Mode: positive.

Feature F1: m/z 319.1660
283.1080=100.0 241.0974=86.0 [C14H13N2O2+ loss of C3H10O2] 123.0443=66.7 [C7H7O2+] 256.0968=52.6 [C15H14NO3+ loss of C2H9NO] 301.1551=40.2 [C17H21N2O3+ loss of H2O] 194.0820=28.2 [C10H12NO3+] 301.1186=27.4 165.0548=25.5 [C9H9O3+] 226.0744=25.4 319.1656=23.5 [C17H23N2O4+ (precursor)] 196.0974=23.1 [C10H14NO3+] 229.0974=20.2 [C13H13N2O2+ loss of C4H10O2] 273.1597=18.1 [C16H21N2O2+ loss of CH2O2] 284.1119=17.4 152.0712=16.9 [C8H10NO2+] 255.1133=16.0 [C15H15N2O2+ loss of C2H8O2] 84.0809=15.5 [C5H10N+] 124.0478=15.0 166.0865=14.8 [C9H12NO2+] 138.0554=14.6 [C7H8NO2+] 70.0654=13.7 [C4H8N+] 164.0707=13.6 [C9H10NO2+]
Result: C17H23N2O4+; most likely C17H22N2O4 as [M+H]+. No structure assigned. A better scan would help confirm this. Estimated probability 0.78. Observed at 2.9 min.
Candidates for C17H22N2O4 [M+H]+, with the chance of each: CCc1c(Cc2[nH]c(C(=O)O)c(C)c2CC)[nH]c(C(=O)O)c1C, p=12%; not listed, p=88%

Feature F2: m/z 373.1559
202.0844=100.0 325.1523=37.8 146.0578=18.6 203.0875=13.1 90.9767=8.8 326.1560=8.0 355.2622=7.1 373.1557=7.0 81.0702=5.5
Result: Mass differences fit CH4S to 325.1523. Small ions: 81.0702 C6H9+. Observed at 3.7 min.

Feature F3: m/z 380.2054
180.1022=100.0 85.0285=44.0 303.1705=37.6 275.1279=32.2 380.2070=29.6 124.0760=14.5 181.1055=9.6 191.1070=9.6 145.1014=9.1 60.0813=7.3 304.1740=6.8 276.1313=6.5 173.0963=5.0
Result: Small ions: 145.1014 C11H13+, 124.0760 C7H10NO+, 85.0285 C4H5O2+, 60.0813 C3H10N+. Observed at 3.0 min.

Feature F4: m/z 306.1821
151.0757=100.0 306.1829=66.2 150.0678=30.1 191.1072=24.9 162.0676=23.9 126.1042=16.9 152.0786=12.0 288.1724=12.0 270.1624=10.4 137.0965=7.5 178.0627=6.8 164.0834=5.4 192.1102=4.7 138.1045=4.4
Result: Mass differences fit H2O to 288.1724, 2 H2O to 270.1624. Small ions: 151.0757 C9H11O2+, 137.0965 C9H13O+. Candidate ion formulas, none certain: C16H24N3O3+ 0.09. Observed at 4.6 min.

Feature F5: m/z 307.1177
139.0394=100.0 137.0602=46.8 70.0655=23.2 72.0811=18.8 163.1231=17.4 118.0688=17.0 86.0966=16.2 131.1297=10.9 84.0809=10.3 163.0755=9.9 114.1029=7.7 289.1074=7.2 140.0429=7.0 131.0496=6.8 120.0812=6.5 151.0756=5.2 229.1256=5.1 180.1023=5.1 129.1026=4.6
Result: Small ions: 151.0756 C9H11O2+, 139.0394 C7H7O3+, 137.0602 C8H9O2+, 131.1297 C5H15N4+, 120.0812 C8H10N+, 114.1029 C5H12N3+, 86.0966 C5H12N+, 84.0809 C5H10N+, 72.0811 C4H10N+, 70.0655 C4H8N+. Observed at 2.4 min.

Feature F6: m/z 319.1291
301.0820=100.0 283.1076=49.6 [C16H15N2O3+ loss of 2 H2O] 123.0444=47.8 [C7H7O2+] 241.0974=44.6 [C14H13N2O2+ loss of C2H6O3] 283.0719=39.6 165.0549=31.5 [C9H9O3+] 301.1556=28.9 130.0656=28.3 [C9H8N+] 124.0761=25.7 [C7H10NO+] 196.0980=24.5 [C10H14NO3+] 194.0820=21.2 [C10H12NO3+] 256.0968=19.6 [C15H14NO3+ loss of CH5NO2] 195.0895=17.7 [C10H13NO3+•] 136.0397=16.9 [C7H6NO2+] 166.0865=15.4 [C9H12NO2+] 302.1027=15.2 [C16H16NO5+ loss of NH3] 86.0965=15.1 [C5H12N+] 170.0602=14.6 [C11H8NO+] 124.0478=14.5 301.1179=14.1 [C16H17N2O4+ loss of H2O] 302.0848=14.0 133.0652=13.5 [C9H9O+]
Result: Best ion formula, uncertain: C16H19N2O5+. Estimated probability 0.53. Observed at 2.9 min.

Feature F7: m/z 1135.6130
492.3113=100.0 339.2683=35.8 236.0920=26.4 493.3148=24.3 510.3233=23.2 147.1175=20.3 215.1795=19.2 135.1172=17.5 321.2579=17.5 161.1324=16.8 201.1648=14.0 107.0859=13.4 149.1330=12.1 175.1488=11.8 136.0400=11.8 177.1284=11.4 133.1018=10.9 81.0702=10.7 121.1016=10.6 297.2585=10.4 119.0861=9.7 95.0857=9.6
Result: Small ions: 161.1324 C12H17+, 149.1330 C11H17+, 147.1175 C11H15+, 135.1172 C10H15+, 133.1018 C10H13+, 121.1016 C9H13+, 119.0861 C9H11+, 107.0859 C8H11+, 95.0857 C7H11+, 81.0702 C6H9+. Observed at 4.6 min.

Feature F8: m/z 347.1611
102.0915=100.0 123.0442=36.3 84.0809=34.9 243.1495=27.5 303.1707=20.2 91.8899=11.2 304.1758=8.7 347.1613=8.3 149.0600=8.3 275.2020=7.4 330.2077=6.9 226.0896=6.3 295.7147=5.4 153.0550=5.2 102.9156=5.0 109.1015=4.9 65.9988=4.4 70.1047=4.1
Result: Mass differences fit CO2 to 303.1707. Small ions: 153.0550 C8H9O3+, 123.0442 C7H7O2+, 102.0915 C5H12NO+, 84.0809 C5H10N+. Candidate ion formulas, none certain: C18H23N2O5+ 0.31. Observed at 3.7 min.

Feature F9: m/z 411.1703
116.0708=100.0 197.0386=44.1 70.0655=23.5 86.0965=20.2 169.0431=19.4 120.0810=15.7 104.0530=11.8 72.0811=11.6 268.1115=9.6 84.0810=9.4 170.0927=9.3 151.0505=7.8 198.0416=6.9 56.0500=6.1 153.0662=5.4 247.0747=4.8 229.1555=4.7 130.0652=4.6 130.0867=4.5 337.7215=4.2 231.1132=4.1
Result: Small ions: 170.0927 C7H12N3O2+, 153.0662 C7H9N2O2+, 120.0810 C8H10N+, 116.0708 C5H10NO2+, 86.0965 C5H12N+, 84.0810 C5H10N+, 72.0811 C4H10N+, 70.0655 C4H8N+, 56.0500 C3H6N+. Candidate ion formulas, none certain: C18H27N4O5S+ 0.28. Observed at 2.6 min.

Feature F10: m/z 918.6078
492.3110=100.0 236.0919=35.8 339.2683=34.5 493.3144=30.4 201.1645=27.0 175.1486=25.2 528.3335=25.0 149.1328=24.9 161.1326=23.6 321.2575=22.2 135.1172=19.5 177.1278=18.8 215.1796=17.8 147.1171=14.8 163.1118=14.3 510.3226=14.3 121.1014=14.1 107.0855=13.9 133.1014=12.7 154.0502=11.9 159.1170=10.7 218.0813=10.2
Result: Small ions: 163.1118 C11H15O+, 161.1326 C12H17+, 159.1170 C12H15+, 154.0502 C7H8NO3+, 149.1328 C11H17+, 147.1171 C11H15+, 135.1172 C10H15+, 133.1014 C10H13+, 121.1014 C9H13+, 107.0855 C8H11+. Observed at 4.6 min.

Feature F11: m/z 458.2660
206.1181=100.0 [C12H16NO2+] 86.0966=99.0 [C5H12N+] 72.0811=65.5 [C4H10N+] 458.2645=53.2 [C25H36N3O5+ (precursor)] 120.0810=42.4 [C8H10N+] 70.0655=37.6 [C4H8N+] 136.0761=37.0 [C8H10NO+] 89.0597=32.2 265.1187=21.7 [C13H17N2O4+] 201.1243=20.3 [C9H17N2O3+] 166.0865=18.3 [C9H12NO2+] 84.0809=17.4 [C5H10N+] 116.0709=16.8 [C5H10NO2+] 229.1189=16.3 [C10H17N2O4+] 133.0863=16.1 107.0493=14.6 [C7H7O+] 247.1087=14.2 [C13H15N2O3+] 236.1288=14.2 [C13H18NO3+] 199.1815=13.1 [C11H23N2O+] 215.1393=12.0 [C10H19N2O3+] 110.0718=11.8 [C5H8N3+] 129.1025=11.2 [C6H13N2O+]
Result: C25H36N3O5+; most likely C25H35N3O5 as [M+H]+. No structure assigned. A better scan would help confirm this. Estimated probability 0.72. Observed at 2.6 min.

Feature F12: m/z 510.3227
236.0918=100.0 [C12H14NO4+] 107.0857=81.5 [C8H11+] 147.1171=73.5 [C11H15+] 177.1277=72.7 [C12H17O+] 149.1327=72.3 [C11H17+] 135.1172=72.0 [C10H15+] 161.1326=70.5 [C12H17+] 121.1014=65.3 [C9H13+] 339.2683=60.1 [C24H35O+] 81.0701=58.8 [C6H9+] 175.1485=56.2 [C13H19+] 95.0856=54.7 [C7H11+] 133.1015=52.5 [C10H13+] 321.2578=50.6 [C24H33+] 136.0397=49.7 [C7H6NO2+] 492.3110=48.0 [C31H42NO4+ loss of H2O] 93.0700=47.9 [C7H9+] 154.0501=47.0 [C7H8NO3+] 119.0858=44.7 [C9H11+] 105.0700=44.1 [C8H9+] 159.1170=43.5 [C12H15+] 218.0813=40.7 [C12H12NO3+]
Result: Best ion formula, uncertain: C31H44NO5+. Estimated probability 0.70. Observed at 4.2 min.

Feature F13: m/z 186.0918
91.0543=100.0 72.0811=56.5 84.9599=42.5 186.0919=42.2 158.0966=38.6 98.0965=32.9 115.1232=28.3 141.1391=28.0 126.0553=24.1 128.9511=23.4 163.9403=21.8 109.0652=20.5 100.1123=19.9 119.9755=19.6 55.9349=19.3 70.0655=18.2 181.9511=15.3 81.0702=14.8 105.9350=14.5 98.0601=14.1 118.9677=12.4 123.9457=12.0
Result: The ion is C12H12NO+. May be an in-source fragment. Observed at 3.1 min.

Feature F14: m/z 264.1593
72.0811=100.0 [C4H10N+] 264.1597=74.3 [C15H22NO3+ (precursor)] 165.0548=22.6 [C9H9O3+ loss of C6H13N] 223.0968=10.3 98.0602=10.2 [C5H8NO+] 154.1231=6.7 [C9H16NO+] 149.0600=6.4 [C9H9O2+] 205.0864=4.8 [C12H13O3+ loss of C3H9N] 91.8891=4.4 193.0868=4.2 [C11H13O3+ loss of C4H9N]
Result: C15H22NO3+; most likely C15H21NO3 as [M+H]+. No structure assigned. Estimated probability 0.90. Observed at 3.3 min.
Candidates for C15H21NO3 [M+H]+, with the chance of each: 5-(3,4-dihydroxyphenyl)-1-pyrrolidin-1-ylpentan-1-one, O=C(CCCCc1ccc(O)c(O)c1)N1CCCC1 (in silico), p=19%; not listed, p=81%

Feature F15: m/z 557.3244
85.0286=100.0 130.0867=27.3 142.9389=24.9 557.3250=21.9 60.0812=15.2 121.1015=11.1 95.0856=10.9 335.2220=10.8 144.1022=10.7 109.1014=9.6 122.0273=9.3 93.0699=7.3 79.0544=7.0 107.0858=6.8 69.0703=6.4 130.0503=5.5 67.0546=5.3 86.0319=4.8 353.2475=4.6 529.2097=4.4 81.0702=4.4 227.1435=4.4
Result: Small ions: 144.1022 C7H14NO2+, 130.0867 C6H12NO2+, 130.0503 C5H8NO3+, 121.1015 C9H13+, 109.1014 C8H13+, 107.0858 C8H11+, 95.0856 C7H11+, 93.0699 C7H9+, 85.0286 C4H5O2+, 79.0544 C6H7+, 69.0703 C5H9+, 67.0546 C5H7+, 60.0812 C3H10N+. Observed at 4.4 min.

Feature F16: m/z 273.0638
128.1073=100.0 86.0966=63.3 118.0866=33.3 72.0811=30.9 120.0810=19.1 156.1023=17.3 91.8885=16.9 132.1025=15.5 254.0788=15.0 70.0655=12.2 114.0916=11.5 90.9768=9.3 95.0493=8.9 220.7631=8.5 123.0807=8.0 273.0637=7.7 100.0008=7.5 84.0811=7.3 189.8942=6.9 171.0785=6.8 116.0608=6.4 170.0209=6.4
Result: The ion is C12H14KN2O3+. This ion alone may not settle the call. Observed at 2.8 min.

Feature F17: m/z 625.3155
492.3109=100.0 236.0918=64.1 [C12H14NO4+] 510.3227=60.7 339.2683=55.9 [C24H35O+] 161.1326=44.5 [C12H17+] 149.1327=42.3 [C11H17+] 135.1171=39.1 [C10H15+] 175.1484=37.8 [C13H19+] 493.3143=36.8 321.2579=35.1 177.1276=34.9 [C12H17O+] 107.0856=33.5 [C8H11+] 147.1171=33.4 [C11H15+] 121.1014=27.0 [C9H13+] 95.0856=26.8 [C7H11+] 81.0701=24.9 [C6H9+] 511.3261=24.8 154.0500=24.5 [C7H8NO3+] 136.0396=23.0 [C7H6NO2+] 201.1642=21.9 [C15H21+] 159.1169=21.9 [C12H15+] 133.1015=21.5 [C10H13+]
Result: C31H49N2O9S+; most likely C31H45NO9S as [M+NH4]+. No structure assigned. Class: Steroids and steroid derivatives. Estimated probability 0.91. Observed at 4.1 min.
Candidates for C31H45NO9S [M+NH4]+, with the chance of each: CC(CCC(=O)Nc1ccc(O)c(C(=O)O)c1)C1CCC2C3C(O)CC4CC(OS(=O)(=O)O)CCC4(C)C3CCC12C (in silico), p=12%; CC(CCC(=O)Nc1ccc(O)c(C(=O)O)c1)C1CCC2C3C(OS(=O)(=O)O)CC4CC(O)CCC4(C)C3CCC12C (in silico), p=3%; not listed, p=85%

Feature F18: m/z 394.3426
100.0758=100.0 [C5H10NO+] 394.3433=74.4 [C23H44N3O2+ (precursor)] 241.0864=15.8 289.1561=10.9 278.2488=9.9 [C18H32NO+] 149.0598=7.4 [C9H9O2+] 149.0238=6.8 91.8897=5.0 95.0858=4.9 [C7H11+] 72.0811=4.9 [C4H10N+] 384.3548=4.8 143.1260=4.0
Result: C23H44N3O2+; most likely C23H43N3O2 as [M+H]+. No structure assigned. A better scan would help confirm this. Estimated probability 0.78. Observed at 4.1 min.
Candidates for C23H43N3O2 [M+H]+, with the chance of each: CCCCCC=CCC=CCCCC(=O)NCCCCNCCCNC(C)=O (in silico), p=11%; not listed, p=89%

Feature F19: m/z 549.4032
549.4031=100.0 [C30H53N4O5+ (precursor)] 175.1197=33.6 [C6H15N4O2+] 158.0926=19.4 [C6H12N3O2+] 202.0844=16.9 70.0655=14.8 [C4H8N+] 112.0870=13.9 [C5H10N3+] 116.0711=10.7 [C5H10NO2+] 428.2821=7.8 115.0864=7.4 [C5H11N2O+] 91.8893=6.8 240.8095=6.7 180.7998=6.6 473.1235=6.6 284.8785=6.5 302.7951=6.4 339.2784=6.4 165.0717=6.3 225.0392=6.3 [C8H7N3O5+•] 98.8876=5.9 60.9055=5.3 76.0344=4.8
Result: Likely Arg-DCA, CC(CCC(=O)NC(CCCNC(=N)N)C(=O)O)C1CCC2C3CCC4CC(O)CCC4(C)C3CC(O)C12C or a close isomer (C30H52N4O5, [M+H]+). A better scan would help confirm this. Estimated probability 0.78. Observed at 3.5 min.

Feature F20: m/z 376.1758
86.0966=100.0 [C5H12N+] 120.0811=72.2 [C8H10N+] 116.0709=53.8 [C5H10NO2+] 70.0655=43.0 [C4H8N+] 376.1758=42.7 [C20H26NO6+ (precursor)] 233.1647=40.6 84.0809=36.7 [C5H10N+] 263.1389=25.6 149.0602=22.4 [C9H9O2+] 130.0867=21.9 [C6H12NO2+] 261.1603=19.9 180.1023=19.9 [C10H14NO2+] 123.0443=16.9 [C7H7O2+] 150.0913=14.8 [C9H12NO+] 217.1371=14.8 358.1653=11.8 [C20H24NO5+ loss of H2O] 333.1803=11.6 204.1025=11.3 [C12H14NO2+] 205.0868=11.1 [C12H13O3+] 315.1712=10.9 222.1124=9.6 [C12H16NO3+] 175.0759=8.3 [C11H11O2+]
Result: Best ion formula, uncertain: C20H26NO6+. Estimated probability 0.80. Observed at 2.7 min.

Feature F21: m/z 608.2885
492.3111=100.0 339.2685=57.5 [C24H35O+] 321.2579=43.6 [C24H33+] 236.0919=37.7 [C12H14NO4+] 135.1172=33.8 [C10H15+] 215.1798=33.4 [C16H23+] 107.0857=33.0 [C8H11+] 493.3145=31.5 147.1170=28.7 [C11H15+] 161.1328=26.3 [C12H17+] 133.1015=24.1 [C10H13+] 211.1485=23.6 [C16H19+] 121.1015=21.2 [C9H13+] 159.1171=21.1 [C12H15+] 95.0856=20.8 [C7H11+] 81.0701=20.6 [C6H9+] 109.1014=18.8 [C8H13+] 154.0502=18.0 [C7H8NO3+] 136.0398=17.5 [C7H6NO2+] 93.0699=17.2 [C7H9+] 145.1015=16.8 [C11H13+] 340.2714=16.7
Result: C31H46NO9S+; most likely C31H45NO9S as [M+H]+. No structure assigned. Estimated probability 0.91. Observed at 4.6 min.
Candidates for C31H45NO9S [M+H]+, with the chance of each: CC(CCC(=O)Nc1ccc(O)c(C(=O)O)c1)C1CCC2C3CCC4CC(OS(=O)(=O)O)CCC4(C)C3CC(O)C12C (in silico), p=21%; not listed, p=79%

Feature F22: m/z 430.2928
430.2932=100.0 [C24H41NNaO4+ (precursor)] 118.0865=74.9 [C5H12NO2+] 90.9767=15.4 304.1200=12.6 325.1525=12.0 337.2533=11.5 [C24H33O+ loss of H8NNaO3] 158.0811=10.8 [C7H12NO3+] 180.1024=9.8 [C10H14NO2+] 161.1329=8.8 [C12H17+] 202.0844=7.8 [C10H13NNaO2+] 159.1172=7.1 [C12H15+] 133.0862=7.1 319.8061=7.0 70.0453=6.9 76.0396=6.9 [C2H6NO2+] 69.0702=6.6 [C5H9+] 111.8679=6.6 161.1442=6.6 149.1021=6.4 75.9324=6.1 121.1644=6.1 304.6879=6.1
Result: C24H41NNaO4+; most likely C24H41NO4 as [M+Na]+. No structure assigned. Class: Steroids and steroid derivatives. This ion alone may not settle the call. Estimated probability 0.84. Observed at 3.5 min.

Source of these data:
Source: Homo sapiens
MS platform: Q Exactive
Preparation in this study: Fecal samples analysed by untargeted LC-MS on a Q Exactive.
Clinical group: inflammatory bowel disease
Material: feces
Study: IBD Stool Samples Metabolomics
